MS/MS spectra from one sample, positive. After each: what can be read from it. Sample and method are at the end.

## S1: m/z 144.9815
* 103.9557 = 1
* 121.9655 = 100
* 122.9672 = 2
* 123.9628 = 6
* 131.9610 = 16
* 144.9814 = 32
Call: Likely inorganic or metal-containing ion. It comes off at 14.0 min.

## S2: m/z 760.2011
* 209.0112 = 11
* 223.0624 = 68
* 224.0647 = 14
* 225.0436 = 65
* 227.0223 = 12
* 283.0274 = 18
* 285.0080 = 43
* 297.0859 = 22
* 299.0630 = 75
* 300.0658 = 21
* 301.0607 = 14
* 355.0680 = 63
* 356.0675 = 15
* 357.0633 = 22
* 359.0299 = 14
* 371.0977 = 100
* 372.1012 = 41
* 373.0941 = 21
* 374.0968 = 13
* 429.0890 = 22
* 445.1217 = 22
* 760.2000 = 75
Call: Likely siloxane background ion. It comes off at 13.8 min.

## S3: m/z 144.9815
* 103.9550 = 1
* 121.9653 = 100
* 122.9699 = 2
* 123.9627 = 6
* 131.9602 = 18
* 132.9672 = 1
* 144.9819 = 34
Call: Likely inorganic or metal-containing ion. It comes off at 13.8 min.

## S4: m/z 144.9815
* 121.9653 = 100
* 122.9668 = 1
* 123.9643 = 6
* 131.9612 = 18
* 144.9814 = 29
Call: Likely inorganic or metal-containing ion. It comes off at 14.0 min.

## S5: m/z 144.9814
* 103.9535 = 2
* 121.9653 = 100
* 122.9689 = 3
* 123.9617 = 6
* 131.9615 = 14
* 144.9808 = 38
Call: Likely inorganic or metal-containing ion. It comes off at 14.0 min.

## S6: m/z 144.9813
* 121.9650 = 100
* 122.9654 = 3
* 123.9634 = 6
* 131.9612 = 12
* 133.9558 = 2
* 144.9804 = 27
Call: Likely inorganic or metal-containing ion. It comes off at 14.0 min.

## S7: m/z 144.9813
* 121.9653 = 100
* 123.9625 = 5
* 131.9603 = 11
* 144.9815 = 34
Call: Likely inorganic or metal-containing ion. It comes off at 14.1 min.

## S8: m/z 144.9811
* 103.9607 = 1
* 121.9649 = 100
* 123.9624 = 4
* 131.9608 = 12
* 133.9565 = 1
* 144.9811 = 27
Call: Likely inorganic or metal-containing ion. It comes off at 13.9 min.

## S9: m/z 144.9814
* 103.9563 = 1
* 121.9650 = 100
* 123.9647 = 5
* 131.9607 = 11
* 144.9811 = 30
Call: Likely inorganic or metal-containing ion. It comes off at 14.1 min.

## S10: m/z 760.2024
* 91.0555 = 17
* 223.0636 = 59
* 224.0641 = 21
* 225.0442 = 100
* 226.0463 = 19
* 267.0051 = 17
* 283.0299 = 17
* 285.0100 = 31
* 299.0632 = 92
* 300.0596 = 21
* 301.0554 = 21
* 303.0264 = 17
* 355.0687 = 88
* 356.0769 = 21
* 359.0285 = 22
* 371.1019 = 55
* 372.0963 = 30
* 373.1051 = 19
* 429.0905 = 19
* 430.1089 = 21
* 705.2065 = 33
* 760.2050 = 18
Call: Likely siloxane background ion. It comes off at 13.8 min.

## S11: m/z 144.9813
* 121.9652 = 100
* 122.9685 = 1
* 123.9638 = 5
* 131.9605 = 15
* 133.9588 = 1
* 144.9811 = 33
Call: Likely inorganic or metal-containing ion. It comes off at 14.1 min.

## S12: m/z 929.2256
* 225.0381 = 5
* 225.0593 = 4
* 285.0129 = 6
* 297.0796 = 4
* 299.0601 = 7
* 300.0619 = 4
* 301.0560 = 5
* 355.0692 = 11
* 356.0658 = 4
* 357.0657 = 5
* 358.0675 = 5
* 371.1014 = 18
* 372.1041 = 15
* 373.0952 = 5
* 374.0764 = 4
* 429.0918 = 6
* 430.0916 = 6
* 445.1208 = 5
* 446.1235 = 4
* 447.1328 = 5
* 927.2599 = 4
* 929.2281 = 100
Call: Likely siloxane background ion. A better scan would help confirm this. It comes off at 14.1 min.

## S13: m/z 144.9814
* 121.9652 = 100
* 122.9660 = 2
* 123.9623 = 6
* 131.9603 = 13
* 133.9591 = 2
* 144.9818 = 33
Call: Likely inorganic or metal-containing ion. It comes off at 14.1 min.

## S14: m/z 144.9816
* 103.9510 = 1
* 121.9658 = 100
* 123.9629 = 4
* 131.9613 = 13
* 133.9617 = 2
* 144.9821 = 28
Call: Likely inorganic or metal-containing ion. It comes off at 14.0 min.

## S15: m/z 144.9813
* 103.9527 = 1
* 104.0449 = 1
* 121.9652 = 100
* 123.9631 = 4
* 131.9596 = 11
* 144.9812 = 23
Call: Likely inorganic or metal-containing ion. It comes off at 13.9 min.

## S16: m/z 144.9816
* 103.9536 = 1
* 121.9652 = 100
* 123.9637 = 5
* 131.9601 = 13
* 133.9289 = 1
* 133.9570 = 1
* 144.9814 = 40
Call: Likely inorganic or metal-containing ion. It comes off at 13.9 min.

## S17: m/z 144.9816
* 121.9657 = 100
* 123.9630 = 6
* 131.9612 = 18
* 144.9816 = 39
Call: Likely inorganic or metal-containing ion. It comes off at 13.9 min.

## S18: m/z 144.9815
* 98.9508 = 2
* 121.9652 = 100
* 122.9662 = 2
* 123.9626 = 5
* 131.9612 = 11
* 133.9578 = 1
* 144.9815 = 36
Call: Likely inorganic or metal-containing ion. It comes off at 14.0 min.

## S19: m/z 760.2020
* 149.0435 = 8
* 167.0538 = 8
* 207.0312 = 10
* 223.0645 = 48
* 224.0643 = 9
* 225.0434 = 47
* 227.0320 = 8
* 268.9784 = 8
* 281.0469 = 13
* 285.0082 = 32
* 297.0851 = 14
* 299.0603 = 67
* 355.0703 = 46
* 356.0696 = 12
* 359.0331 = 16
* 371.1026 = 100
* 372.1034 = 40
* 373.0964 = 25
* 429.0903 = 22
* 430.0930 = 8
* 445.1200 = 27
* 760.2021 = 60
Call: Likely siloxane background ion. It comes off at 13.8 min.

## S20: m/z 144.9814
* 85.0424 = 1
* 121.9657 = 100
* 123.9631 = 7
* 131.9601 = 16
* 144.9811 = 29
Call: Likely inorganic or metal-containing ion. It comes off at 13.8 min.

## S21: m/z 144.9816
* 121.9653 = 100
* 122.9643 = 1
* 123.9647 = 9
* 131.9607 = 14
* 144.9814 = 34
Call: Likely inorganic or metal-containing ion. It comes off at 13.8 min.

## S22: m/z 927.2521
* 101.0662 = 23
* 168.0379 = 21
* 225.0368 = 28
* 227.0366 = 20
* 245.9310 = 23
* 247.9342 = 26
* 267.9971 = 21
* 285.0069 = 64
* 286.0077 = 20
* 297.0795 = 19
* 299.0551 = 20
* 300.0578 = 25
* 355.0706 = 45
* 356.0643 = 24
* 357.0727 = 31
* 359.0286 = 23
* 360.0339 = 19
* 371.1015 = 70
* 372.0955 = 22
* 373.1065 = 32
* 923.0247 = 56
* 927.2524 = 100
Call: Ion formula probably C42H48NaO22+. It comes off at 13.8 min.
Annotated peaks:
371.1015: C25H16NaO2+
927.2524: C42H48NaO22+ precursor

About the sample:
Organism or sample type: Citrus sinensis
MS platform: maXis 4G
Study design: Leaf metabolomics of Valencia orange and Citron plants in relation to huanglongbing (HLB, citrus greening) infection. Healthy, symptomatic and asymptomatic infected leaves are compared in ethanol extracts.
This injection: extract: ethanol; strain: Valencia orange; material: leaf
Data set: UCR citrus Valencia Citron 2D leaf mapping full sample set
